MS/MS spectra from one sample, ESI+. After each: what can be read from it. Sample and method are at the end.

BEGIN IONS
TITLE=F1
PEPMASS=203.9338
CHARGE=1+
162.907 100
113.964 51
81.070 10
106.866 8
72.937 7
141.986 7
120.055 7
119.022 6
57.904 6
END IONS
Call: Likely inorganic or metal-containing ion. This scan alone may not settle the call. Confidence 0.78. RT 6.9 min.

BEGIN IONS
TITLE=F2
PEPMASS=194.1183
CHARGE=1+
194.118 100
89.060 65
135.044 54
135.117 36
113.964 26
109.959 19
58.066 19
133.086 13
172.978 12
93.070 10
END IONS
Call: Ion formula probably C11H16NO2+. Confidence 0.64. RT 6.4 min.
Candidates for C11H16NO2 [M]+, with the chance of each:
(3-carboxyphenyl)methyl-trimethylazanium, C[N+](C)(C)Cc1cccc(C(=O)O)c1, p=0.37
(4-carboxyphenyl)methyl-trimethylazanium, C[N+](C)(C)Cc1ccc(C(=O)O)cc1, p=0.11
something else, p=0.52
Assigned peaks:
58.066: C3H8N+ loss of C8H8O2
93.070: C7H9+ loss of C4H7NO2
135.044: C8H7O2+ loss of C3H9N
135.117: C10H15+ loss of CHNO2
194.118: C11H16NO2+ (precursor)

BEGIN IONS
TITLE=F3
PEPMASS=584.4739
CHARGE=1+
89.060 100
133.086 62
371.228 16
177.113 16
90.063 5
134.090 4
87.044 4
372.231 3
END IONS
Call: [M+NH4]+ of C30H62O9; a weak lead is CCCCCCCCCCCCCCOCCOCCOCCOCCOCCOCCOCCOCCO or something close to it. Likely class: Organooxygen compounds. Confidence 0.60. RT 6.5 min.
Candidates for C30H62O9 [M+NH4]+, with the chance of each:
CCCCCCCCCCCCCCOCCOCCOCCOCCOCCOCCOCCOCCO, p=0.60
something else, p=0.40
Assigned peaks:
89.060: C4H9O2+
133.086: C6H13O3+
177.113: C8H17O4+
371.228: C16H35O9+

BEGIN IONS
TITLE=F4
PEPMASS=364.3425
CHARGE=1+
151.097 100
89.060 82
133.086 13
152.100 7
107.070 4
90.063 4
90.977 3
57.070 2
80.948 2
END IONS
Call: [M+NH4]+ of C20H42O4; a weak lead is 2-[2-(2-tetradecoxyethoxy)ethoxy]ethanol, CCCCCCCCCCCCCCOCCOCCOCCO or something close to it. Confidence 0.59. RT 6.6 min.
Candidates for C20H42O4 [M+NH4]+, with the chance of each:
2-[2-(2-tetradecoxyethoxy)ethoxy]ethanol, CCCCCCCCCCCCCCOCCOCCOCCO, p=0.59
something else, p=0.41
Assigned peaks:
107.070: C4H11O3+
151.097: C6H15O4+

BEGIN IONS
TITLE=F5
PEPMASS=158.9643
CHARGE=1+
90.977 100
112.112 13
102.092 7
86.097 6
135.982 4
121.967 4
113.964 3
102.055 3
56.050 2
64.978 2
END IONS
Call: Likely inorganic or metal-containing ion. This scan alone may not settle the call. Confidence 0.78. RT 6.7 min.

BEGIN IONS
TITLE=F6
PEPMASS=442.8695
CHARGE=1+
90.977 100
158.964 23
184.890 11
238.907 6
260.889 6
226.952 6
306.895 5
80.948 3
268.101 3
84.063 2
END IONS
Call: Likely inorganic or metal-containing ion. Confidence 0.80. RT 6.8 min.

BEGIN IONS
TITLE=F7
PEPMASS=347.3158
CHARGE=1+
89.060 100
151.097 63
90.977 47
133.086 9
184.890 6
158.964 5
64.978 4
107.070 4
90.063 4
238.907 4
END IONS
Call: [M+H]+ of C20H42O4; probably 2-[2-(2-tetradecoxyethoxy)ethoxy]ethanol, CCCCCCCCCCCCCCOCCOCCOCCO or a near isomer. Likely class: Organooxygen compounds. Confidence 0.73. RT 6.6 min.
Candidates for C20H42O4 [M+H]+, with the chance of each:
2-[2-(2-tetradecoxyethoxy)ethoxy]ethanol, CCCCCCCCCCCCCCOCCOCCOCCO, p=0.73
something else, p=0.27
Assigned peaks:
107.070: C4H11O3+
151.097: C6H15O4+ loss of C14H28

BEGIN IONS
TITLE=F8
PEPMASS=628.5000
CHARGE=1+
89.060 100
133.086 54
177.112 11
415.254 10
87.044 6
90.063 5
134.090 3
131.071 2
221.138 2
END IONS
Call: [M+NH4]+ of C32H66O10; a weak lead is CCCCCCCCCCCCCCOCCOCCOCCOCCOCCOCCOCCOCCOCCO or something close to it. Likely class: Organooxygen compounds. Confidence 0.65. RT 6.5 min.
Candidates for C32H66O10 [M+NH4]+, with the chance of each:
CCCCCCCCCCCCCCOCCOCCOCCOCCOCCOCCOCCOCCOCCO, p=0.65
something else, p=0.35
Assigned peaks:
87.044: C4H7O2+
89.060: C4H9O2+
133.086: C6H13O3+
177.112: C8H17O4+
415.254: C18H39O10+

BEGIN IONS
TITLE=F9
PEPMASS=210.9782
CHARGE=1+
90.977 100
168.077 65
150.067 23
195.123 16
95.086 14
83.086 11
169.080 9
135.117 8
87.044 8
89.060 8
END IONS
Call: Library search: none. Formula: undetermined. RT 6.9 min.

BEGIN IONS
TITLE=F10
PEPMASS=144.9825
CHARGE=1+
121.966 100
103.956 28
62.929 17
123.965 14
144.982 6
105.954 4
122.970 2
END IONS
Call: Likely inorganic or metal-containing ion. Confidence 0.80. RT 6.6 min.

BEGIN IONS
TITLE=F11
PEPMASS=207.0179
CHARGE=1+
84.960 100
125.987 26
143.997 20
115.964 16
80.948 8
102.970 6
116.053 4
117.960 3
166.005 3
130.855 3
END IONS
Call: Likely inorganic or metal-containing ion. Confidence 0.80. RT 6.5 min.

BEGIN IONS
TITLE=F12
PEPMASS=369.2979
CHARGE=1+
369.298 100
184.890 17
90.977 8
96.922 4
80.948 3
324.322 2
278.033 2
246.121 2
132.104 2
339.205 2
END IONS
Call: The ion is C20H42NaO4+. This ion alone may not settle the call. RT 6.7 min.

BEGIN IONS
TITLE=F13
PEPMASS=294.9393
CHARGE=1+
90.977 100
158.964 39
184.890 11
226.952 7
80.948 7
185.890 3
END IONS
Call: Likely inorganic or metal-containing ion. Confidence 0.80. RT 6.7 min.

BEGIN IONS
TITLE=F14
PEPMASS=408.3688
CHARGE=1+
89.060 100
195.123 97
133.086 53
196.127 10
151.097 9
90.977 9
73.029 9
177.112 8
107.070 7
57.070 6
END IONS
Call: [M+NH4]+ of C22H46O5; a weak lead is 2-[2-[2-(2-tetradecoxyethoxy)ethoxy]ethoxy]ethanol, CCCCCCCCCCCCCCOCCOCCOCCOCCO or something close to it. Likely class: Organooxygen compounds. Confidence 0.63. RT 6.6 min.
Candidates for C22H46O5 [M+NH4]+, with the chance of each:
2-[2-[2-(2-tetradecoxyethoxy)ethoxy]ethoxy]ethanol, CCCCCCCCCCCCCCOCCOCCOCCOCCO, p=0.63
something else, p=0.37
Assigned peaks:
57.070: C4H9+
73.029: C3H5O2+
107.070: C4H11O3+
151.097: C6H15O4+
195.123: C8H19O5+

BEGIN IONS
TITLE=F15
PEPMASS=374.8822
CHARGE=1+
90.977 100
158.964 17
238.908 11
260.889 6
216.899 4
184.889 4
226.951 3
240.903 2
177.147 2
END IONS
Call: Likely inorganic or metal-containing ion. Confidence 0.80. RT 6.8 min.

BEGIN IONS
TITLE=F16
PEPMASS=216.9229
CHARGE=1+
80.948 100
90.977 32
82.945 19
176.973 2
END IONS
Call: Probably not a sample metabolite as such: salt cluster ion, C2O2ClF3Na3+. Confidence 0.97. RT 6.6 min.

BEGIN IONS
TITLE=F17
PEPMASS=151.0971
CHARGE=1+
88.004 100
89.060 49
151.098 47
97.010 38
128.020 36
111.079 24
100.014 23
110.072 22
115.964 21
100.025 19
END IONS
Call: Ion formula probably C6H15O4+. Much of the strong signal is not assigned to this ion. RT 6.8 min.

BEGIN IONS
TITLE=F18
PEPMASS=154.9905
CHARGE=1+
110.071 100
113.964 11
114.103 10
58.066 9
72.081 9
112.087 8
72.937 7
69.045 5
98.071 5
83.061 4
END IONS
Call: Probably not a sample metabolite as such: iron adduct ion, FeC4H7N2O+. This scan alone may not settle the call. Confidence 0.94. RT 6.9 min.

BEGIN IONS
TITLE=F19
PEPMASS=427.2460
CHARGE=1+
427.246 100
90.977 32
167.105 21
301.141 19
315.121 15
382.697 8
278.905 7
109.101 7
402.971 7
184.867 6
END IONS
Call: Ion formula probably C24H36NaO5+. RT 6.5 min.

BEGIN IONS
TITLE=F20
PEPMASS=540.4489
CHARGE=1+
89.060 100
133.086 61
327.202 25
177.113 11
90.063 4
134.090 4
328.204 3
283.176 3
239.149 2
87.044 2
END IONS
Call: [M+NH4]+ of C28H58O8; a weak lead is CCCCCCCCCCCCCCOCCOCCOCCOCCOCCOCCOCCO or something close to it. Confidence 0.60. RT 6.5 min.
Candidates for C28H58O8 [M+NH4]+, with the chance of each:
CCCCCCCCCCCCCCOCCOCCOCCOCCOCCOCCOCCO, p=0.60
something else, p=0.40
Assigned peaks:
327.202: C14H31O8+

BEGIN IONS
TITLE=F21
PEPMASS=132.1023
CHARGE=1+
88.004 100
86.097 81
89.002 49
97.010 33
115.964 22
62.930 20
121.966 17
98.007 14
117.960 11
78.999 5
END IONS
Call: The ion is C6H14NO2+. Much of the strong signal is not assigned to this ion. RT 6.8 min.

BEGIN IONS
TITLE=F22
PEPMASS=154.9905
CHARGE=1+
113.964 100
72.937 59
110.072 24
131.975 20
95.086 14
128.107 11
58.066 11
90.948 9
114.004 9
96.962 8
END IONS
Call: Likely inorganic or metal-containing ion. Confidence 0.80. RT 6.5 min.

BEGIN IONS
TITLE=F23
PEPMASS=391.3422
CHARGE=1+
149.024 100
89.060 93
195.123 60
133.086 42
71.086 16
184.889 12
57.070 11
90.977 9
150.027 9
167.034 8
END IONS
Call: The ion is C22H47O5+. Likely class: Organooxygen compounds. Confidence 0.98. RT 6.6 min.
Assigned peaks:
57.070: C4H9+
71.086: C5H11+
195.123: C8H19O5+ loss of C14H28

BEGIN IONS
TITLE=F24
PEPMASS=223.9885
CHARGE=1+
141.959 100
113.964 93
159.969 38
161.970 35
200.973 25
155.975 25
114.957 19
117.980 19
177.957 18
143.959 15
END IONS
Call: Likely inorganic or metal-containing ion. Confidence 0.80. RT 6.4 min.

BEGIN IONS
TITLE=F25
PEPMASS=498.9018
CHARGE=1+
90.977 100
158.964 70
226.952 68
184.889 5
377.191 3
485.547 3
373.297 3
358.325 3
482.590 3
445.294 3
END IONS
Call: Probably not a sample metabolite as such: salt cluster ion, C7H3O10F6Na6+. Confidence 0.96. RT 6.7 min.

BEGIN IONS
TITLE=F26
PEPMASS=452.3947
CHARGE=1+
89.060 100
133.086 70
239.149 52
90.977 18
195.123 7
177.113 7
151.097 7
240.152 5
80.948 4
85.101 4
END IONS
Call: [M+NH4]+ of C24H50O6; probably CCCCCCCCCCCCCCOCCOCCOCCOCCOCCO or a near isomer. Likely class: Organooxygen compounds. Confidence 0.73. RT 6.6 min.
Candidates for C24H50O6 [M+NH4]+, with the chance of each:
CCCCCCCCCCCCCCOCCOCCOCCOCCOCCO, p=0.73
something else, p=0.27
Assigned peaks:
151.097: C6H15O4+
195.123: C8H19O5+
239.149: C10H23O6+

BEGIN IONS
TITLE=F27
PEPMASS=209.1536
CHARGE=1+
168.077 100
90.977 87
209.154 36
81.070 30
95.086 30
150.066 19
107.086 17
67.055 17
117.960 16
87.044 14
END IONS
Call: Ion formula probably C13H21O2+. Much of the strong signal is not assigned to this ion. RT 6.9 min.

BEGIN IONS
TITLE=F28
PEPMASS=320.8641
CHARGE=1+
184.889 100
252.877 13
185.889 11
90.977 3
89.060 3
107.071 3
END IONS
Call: Likely inorganic or metal-containing ion. Confidence 0.80. RT 6.7 min.

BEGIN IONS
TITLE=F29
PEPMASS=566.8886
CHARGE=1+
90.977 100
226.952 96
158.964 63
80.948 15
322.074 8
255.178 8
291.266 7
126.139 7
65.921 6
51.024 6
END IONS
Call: Likely inorganic or metal-containing ion. Confidence 0.80. RT 6.4 min.

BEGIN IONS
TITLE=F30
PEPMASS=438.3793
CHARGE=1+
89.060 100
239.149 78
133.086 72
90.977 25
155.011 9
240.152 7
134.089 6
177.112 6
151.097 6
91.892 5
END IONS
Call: Likely formula C23H48O6 ([M+NH4]+, ion C23H52NO6+). Likely class: Organooxygen compounds. Confidence 0.88. RT 6.6 min.
Candidates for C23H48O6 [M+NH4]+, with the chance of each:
2-[2-[2-[2-(2-tridecoxyethoxy)ethoxy]ethoxy]ethoxy]ethanol, CCCCCCCCCCCCCOCCOCCOCCOCCOCCO, p=0.13
CCCCCCCCCCCC(C)OCCOCCOCCOCCOCCO (in silico), p=0.08
CCCCCCCC(CCCCC)OCCOCCOCCOCCOCCO, p=0.03
something else, p=0.76
Assigned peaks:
151.097: C6H15O4+
239.149: C10H23O6+ loss of C13H29N

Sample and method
Instrument: Q Exactive
Sample metadata: blank or medium control
Study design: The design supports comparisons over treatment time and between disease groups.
Study: Untargeted Metabolomics Samples UCSD
Repository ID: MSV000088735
